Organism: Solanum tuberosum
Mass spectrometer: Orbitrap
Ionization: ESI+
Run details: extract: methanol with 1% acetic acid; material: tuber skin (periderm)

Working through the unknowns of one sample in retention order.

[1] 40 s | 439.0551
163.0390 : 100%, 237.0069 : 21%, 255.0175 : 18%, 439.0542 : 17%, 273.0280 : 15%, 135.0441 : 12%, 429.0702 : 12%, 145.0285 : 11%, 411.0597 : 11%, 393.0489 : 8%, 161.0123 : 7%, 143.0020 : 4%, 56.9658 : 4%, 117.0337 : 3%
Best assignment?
Reads as calcium adduct ion (CaC17H19O11+).

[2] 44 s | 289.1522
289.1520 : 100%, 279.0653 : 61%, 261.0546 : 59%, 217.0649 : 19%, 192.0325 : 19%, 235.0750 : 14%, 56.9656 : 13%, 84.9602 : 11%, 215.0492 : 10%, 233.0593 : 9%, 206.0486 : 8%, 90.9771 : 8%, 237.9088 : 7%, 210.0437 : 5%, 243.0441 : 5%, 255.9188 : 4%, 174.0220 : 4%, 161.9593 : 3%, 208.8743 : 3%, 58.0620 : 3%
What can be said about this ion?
Ion formula C14H22N2NaO3+; adduct and structure open. This ion alone may not settle the call. Some main peaks are unassigned, so the spectrum may be mixed.

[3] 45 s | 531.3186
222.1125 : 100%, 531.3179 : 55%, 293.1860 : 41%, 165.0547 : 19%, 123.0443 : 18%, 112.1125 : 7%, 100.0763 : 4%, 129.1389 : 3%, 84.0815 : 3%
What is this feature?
Likely Kukoamine A, O=C(CCc1ccc(O)c(O)c1)NCCCNCCCCNCCCNC(=O)CCc1ccc(O)c(O)c1 (C28H42N4O6, [M+H]+).
Possible structures for C28H42N4O6 [M+H]+ (probability): 0.82 Kukoamine A, O=C(CCc1ccc(O)c(O)c1)NCCCNCCCCNCCCNC(=O)CCc1ccc(O)c(O)c1 | 0.14 Kukoamine B, NCCCN(CCCCNCCCNC(=O)CCc1ccc(O)c(O)c1)C(=O)CCc1ccc(O)c(O)c1 | 0.04 other
Peak assignments: 100.0763: C5H10NO+ | 112.1125: C7H14N+ | 123.0443: C7H7O2+ (*Cc1ccc(O)c(O)c1) | 165.0547: C9H9O3+ (*C(=O)CCc1ccc(O)c(O)c1) | 222.1125: C12H16NO3+ (*CCCNC(=O)CCc1ccc(O)c(O)c1) | 293.1860: C16H25N2O3+ (*CCCCNCCCNC(=O)CCc1ccc(O)c(O)c1) | 531.3179: C28H43N4O6+ precursor

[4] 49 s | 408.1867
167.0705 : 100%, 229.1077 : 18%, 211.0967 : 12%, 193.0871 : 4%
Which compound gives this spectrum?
[M+NH4]+ of C17H26O10; a weak lead is COc1cc(CC(O)CO)cc(OC)c1OC1OC(CO)C(O)C(O)C1O or something close to it.
Possible structures for C17H26O10 [M+NH4]+ (probability): 0.52 COc1cc(CC(O)CO)cc(OC)c1OC1OC(CO)C(O)C(O)C1O | 0.10 Todatriol glucoside, COc1cc(CC(O)COC2OC(CO)C(O)C(O)C2O)cc(O)c1OC | 0.06 COc1cc(CC(O)COC2OC(CO)C(O)C(O)C2O)cc(OC)c1O | 0.32 other
Peak assignments: 167.0705: C9H11O3+ | 193.0871: C11H13O3+ | 211.0967: C11H15O4+ | 229.1077: C11H17O5+

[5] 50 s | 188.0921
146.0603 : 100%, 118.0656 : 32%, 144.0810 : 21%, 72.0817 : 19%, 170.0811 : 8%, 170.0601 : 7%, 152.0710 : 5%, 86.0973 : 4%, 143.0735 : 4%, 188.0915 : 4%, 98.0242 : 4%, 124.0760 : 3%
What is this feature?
Best ion formula, uncertain: C8H14NO4+. May be an in-source fragment. Some main peaks are unassigned, so the spectrum may be mixed.

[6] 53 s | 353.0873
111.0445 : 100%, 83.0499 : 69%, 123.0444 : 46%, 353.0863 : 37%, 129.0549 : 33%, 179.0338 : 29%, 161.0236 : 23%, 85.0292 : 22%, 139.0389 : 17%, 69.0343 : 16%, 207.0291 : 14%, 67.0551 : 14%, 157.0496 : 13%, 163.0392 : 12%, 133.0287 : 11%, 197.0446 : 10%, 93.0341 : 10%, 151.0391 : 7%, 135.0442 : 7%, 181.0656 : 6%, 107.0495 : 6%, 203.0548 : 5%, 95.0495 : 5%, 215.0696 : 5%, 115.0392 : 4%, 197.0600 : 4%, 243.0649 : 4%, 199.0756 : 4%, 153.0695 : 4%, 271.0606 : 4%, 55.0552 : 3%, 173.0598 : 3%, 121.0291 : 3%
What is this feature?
Ion C16H17O9+, likely [M+H]+ of C16H16O9; structure open.
Possible structures for C16H16O9 [M+H]+ (probability): 0.30 Chlorogenoquinone (Not validated), O=C(C=CC1=CC(=O)C(=O)C=C1)OC1CC(O)(C(=O)O)CC(O)C1O | 0.70 other
Peak assignments: 67.0551: C5H7+ | 69.0343: C4H5O+ | 83.0499: C5H7O+ | 85.0292: C4H5O2+ | 93.0341: C6H5O+ | 95.0495: C6H7O+ | 107.0495: C7H7O+ | 111.0445: C6H7O2+ | 115.0392: C5H7O3+ | 123.0444: C7H7O2+ | 129.0549: C6H9O3+ | 133.0287: C8H5O2+ | 135.0442: C8H7O2+ | 139.0389: C7H7O3+ | 151.0391: C8H7O3+ | 157.0496: C7H9O4+ | 161.0236: C9H5O3+ | 163.0392: C9H7O3+ | 179.0338: C9H7O4+ | 181.0656: C13H9O+ | 197.0446: C9H9O5+ | 197.0600: C13H9O2+ | 199.0756: C13H11O2+ | 203.0548: C8H11O6+ | 207.0291: C10H7O5+ | 215.0696: C13H11O3+ | 243.0649: C14H11O4+ | 353.0863: C16H17O9+ precursor

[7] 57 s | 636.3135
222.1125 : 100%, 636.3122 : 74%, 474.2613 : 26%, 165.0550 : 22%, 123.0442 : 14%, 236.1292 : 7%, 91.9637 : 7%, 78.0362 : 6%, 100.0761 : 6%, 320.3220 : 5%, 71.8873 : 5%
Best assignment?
[M+H]+ of C31H45N3O11; a weak lead is O=C(CCc1ccc(O)c(O)c1)NCCCCNCCCNC(=O)CCc1ccc(O)c(OC2OC(CO)C(O)C(O)C2O)c1 or something close to it.
Possible structures for C31H45N3O11 [M+H]+ (probability): 0.10 O=C(CCc1ccc(O)c(O)c1)NCCCCNCCCNC(=O)CCc1ccc(O)c(OC2OC(CO)C(O)C(O)C2O)c1 | 0.90 other
Peak assignments: 100.0761: C5H10NO+ | 123.0442: C7H7O2+ | 165.0550: C9H9O3+ | 222.1125: C12H16NO3+ | 236.1292: C13H18NO3+ | 474.2613: C25H36N3O6+ | 636.3122: C31H46N3O11+ precursor

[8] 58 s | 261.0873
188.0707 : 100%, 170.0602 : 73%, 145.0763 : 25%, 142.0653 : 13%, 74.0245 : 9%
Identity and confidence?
Likely O=C(O)C1Cc2c([nH]c3ccccc23)C(C(=O)O)N1 (C13H12N2O4, [M+H]+).
Possible structures for C13H12N2O4 [M+H]+ (probability): 0.73 O=C(O)C1Cc2c([nH]c3ccccc23)C(C(=O)O)N1 | 0.27 other
Peak assignments: 74.0245: C2H4NO2+ | 142.0653: C10H8N+ | 145.0763: C9H9N2+ | 170.0602: C11H8NO+ | 188.0707: C11H10NO2+

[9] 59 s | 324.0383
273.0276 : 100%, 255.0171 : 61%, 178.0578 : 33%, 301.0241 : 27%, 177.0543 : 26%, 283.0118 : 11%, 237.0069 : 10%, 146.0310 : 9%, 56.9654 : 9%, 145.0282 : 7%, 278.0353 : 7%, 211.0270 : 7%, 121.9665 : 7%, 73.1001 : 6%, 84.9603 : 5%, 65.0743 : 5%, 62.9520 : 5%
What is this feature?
Reads as metal adduct ion.

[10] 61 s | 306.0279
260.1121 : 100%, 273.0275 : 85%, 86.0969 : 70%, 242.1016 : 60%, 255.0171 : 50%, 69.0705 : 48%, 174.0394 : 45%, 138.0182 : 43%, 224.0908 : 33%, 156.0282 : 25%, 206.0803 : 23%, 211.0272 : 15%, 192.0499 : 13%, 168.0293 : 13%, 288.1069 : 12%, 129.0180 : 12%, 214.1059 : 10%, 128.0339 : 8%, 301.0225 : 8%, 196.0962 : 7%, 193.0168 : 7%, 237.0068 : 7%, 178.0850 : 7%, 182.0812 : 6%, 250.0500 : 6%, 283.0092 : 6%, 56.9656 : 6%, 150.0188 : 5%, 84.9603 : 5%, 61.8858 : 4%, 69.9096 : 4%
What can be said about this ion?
Fragments with one fitting formula: 128.0339 C5H6NO3+, 86.0969 C5H12N+, 69.0705 C5H9+.

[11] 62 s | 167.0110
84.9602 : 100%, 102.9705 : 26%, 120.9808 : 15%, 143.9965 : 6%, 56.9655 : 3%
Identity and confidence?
Reads as calcium adduct ion (CaC3H8N2O2Na+).

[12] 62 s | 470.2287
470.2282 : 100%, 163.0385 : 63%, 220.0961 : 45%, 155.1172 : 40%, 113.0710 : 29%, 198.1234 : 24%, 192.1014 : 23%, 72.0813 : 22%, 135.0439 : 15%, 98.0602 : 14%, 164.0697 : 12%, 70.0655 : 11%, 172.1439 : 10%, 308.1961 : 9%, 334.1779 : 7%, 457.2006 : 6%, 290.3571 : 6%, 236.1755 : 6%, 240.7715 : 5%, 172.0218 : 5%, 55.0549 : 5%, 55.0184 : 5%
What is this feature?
[M+H]+ of C25H31N3O6; a weak lead is Di-caffeoyl-spermidine, O=C(C=Cc1ccc(O)c(O)c1)NCCCCNCCCNC(=O)C=Cc1ccc(O)c(O)c1 or something close to it.
Possible structures for C25H31N3O6 [M+H]+ (probability): 0.21 Di-caffeoyl-spermidine, O=C(C=Cc1ccc(O)c(O)c1)NCCCCNCCCNC(=O)C=Cc1ccc(O)c(O)c1 | 0.07 NCCCN(CCCCNC(=O)C=Cc1ccc(O)c(O)c1)C(=O)C=Cc1ccc(O)c(O)c1 | 0.03 NCCCCNCCCN(C(=O)C=Cc1ccc(O)c(O)c1)C(=O)C=Cc1ccc(O)c(O)c1 | 0.69 other
Peak assignments: 55.0184: C3H3O+ | 55.0549: C4H7+ | 70.0655: C4H8N+ | 72.0813: C4H10N+ | 98.0602: C5H8NO+ | 113.0710: C5H9N2O+ | 135.0439: C8H7O2+ | 155.1172: C8H15N2O+ | 163.0385: C9H7O3+ | 172.1439: C8H18N3O+ | 192.1014: C11H14NO2+ | 198.1234: C9H16N3O2+ | 220.0961: C12H14NO3+ | 236.1755: C13H22N3O+ | 308.1961: C16H26N3O3+ | 334.1779: C17H24N3O4+ | 470.2282: C25H32N3O6+ precursor

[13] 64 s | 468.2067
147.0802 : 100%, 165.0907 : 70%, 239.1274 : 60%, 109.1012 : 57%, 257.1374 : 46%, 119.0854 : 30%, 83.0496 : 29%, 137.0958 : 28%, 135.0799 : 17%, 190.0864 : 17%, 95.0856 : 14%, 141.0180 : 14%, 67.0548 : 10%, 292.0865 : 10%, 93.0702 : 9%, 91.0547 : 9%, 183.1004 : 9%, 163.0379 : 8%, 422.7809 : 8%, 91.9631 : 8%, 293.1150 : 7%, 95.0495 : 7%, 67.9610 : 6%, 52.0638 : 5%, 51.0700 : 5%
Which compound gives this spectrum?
Best ion formula, uncertain: C17H35NNaO12+. This ion alone may not settle the call.
Peak assignments: 67.0548: C5H7+ | 83.0496: C5H7O+ | 91.0547: C7H7+ | 93.0702: C7H9+ | 95.0495: C6H7O+ | 95.0856: C7H11+ | 109.1012: C8H13+ | 119.0854: C9H11+ | 135.0799: C9H11O+ | 137.0958: C9H13O+ | 141.0180: C6H5O4+ | 147.0802: C10H11O+ | 165.0907: C10H13O2+ | 183.1004: C8H16NaO3+ | 190.0864: C11H12NO2+ | 239.1274: C13H19O4+ | 257.1374: C11H22NaO5+ | 292.0865: C7H18NO11+

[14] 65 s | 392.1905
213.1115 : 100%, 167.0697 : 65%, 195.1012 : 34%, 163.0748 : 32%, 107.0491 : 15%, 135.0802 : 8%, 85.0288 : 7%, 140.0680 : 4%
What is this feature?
[M+NH4]+ of C17H26O9; a weak lead is Dihydrosyringin, COc1cc(CCCO)cc(OC)c1OC1OC(CO)C(O)C(O)C1O or something close to it. Likely class: Organooxygen compounds.
Possible structures for C17H26O9 [M+NH4]+ (probability): 0.60 Dihydrosyringin, COc1cc(CCCO)cc(OC)c1OC1OC(CO)C(O)C(O)C1O | 0.40 other
Peak assignments: 85.0288: C4H5O2+ | 107.0491: C7H7O+ | 135.0802: C9H11O+ | 163.0748: C10H11O2+ | 167.0697: C9H11O3+ | 195.1012: C11H15O3+ | 213.1115: C11H17O4+

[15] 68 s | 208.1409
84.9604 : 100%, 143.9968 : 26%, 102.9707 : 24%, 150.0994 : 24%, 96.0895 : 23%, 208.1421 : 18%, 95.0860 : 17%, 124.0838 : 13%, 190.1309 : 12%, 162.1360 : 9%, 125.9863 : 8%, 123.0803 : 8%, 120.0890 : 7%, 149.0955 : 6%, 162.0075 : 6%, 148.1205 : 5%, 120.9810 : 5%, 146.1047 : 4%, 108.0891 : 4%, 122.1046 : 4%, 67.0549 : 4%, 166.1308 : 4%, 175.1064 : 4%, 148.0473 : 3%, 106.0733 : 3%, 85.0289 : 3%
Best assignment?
Ion formula C13H19O2+; adduct and structure open. What was isolated is the M+1 isotope of that ion.
